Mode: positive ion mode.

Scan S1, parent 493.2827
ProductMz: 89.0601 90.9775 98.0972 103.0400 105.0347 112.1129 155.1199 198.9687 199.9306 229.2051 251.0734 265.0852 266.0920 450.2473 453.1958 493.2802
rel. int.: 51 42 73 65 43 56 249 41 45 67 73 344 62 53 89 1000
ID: Tentative composition C28H37N4O4+. A better scan would help confirm this. Confidence 0.57. Observed at 3.7 min.
Possible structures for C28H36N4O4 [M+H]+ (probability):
- O=C1C2c3cc(ccc3OC2c2ccc(O)cc2)C2CC(O)=NCCCN1CCCCNCCCN2 0.20
- O=C1CC2NCCCCNCCCN(CCCN1)C(=O)C1c3cc2ccc3OC1c1ccc(O)cc1 0.04
- O=C1CC2NCCCNCCCCN(CCCN1)C(=O)C=Cc1ccc(O)c(c1)Oc1ccc2cc1 0.04
- O=C1CC2NCCCNCCCCN(CCCN1)C(=O)C1c3c(cccc32)OC1c1ccc(O)cc1 0.03
- none of these 0.69
Assigned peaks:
- 98.0972 C6H12N+
- 103.0400 C4H7O3+
- 112.1129 C7H14N+
- 265.0852 C17H13O3+
- 266.0920 C15H12N3O2+
- 493.2802 C28H37N4O4+ precursor

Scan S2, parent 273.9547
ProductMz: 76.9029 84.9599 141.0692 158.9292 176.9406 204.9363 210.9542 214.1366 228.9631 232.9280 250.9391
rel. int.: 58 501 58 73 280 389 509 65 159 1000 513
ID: Likely inorganic or metal-containing ion. Confidence 0.80. Observed at 3.8 min.

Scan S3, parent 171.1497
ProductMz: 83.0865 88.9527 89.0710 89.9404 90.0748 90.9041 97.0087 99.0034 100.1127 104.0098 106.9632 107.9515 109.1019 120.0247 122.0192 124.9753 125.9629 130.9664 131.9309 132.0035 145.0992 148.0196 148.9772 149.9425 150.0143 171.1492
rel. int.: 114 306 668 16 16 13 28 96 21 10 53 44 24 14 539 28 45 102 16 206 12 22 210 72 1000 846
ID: Tentative composition C9H19N2O+. This spectrum alone may not be enough to confirm it. Much of the strong signal is not assigned to this ion. Observed at 3.8 min.

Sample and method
Organism: Zea mays
MS platform: Q-Exactive
Preparation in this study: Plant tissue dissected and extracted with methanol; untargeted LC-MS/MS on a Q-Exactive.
Treatment: untreated control
Extract: methanol
Material: corn plant tissue
Dataset: Corn-Bacillus Interaction V
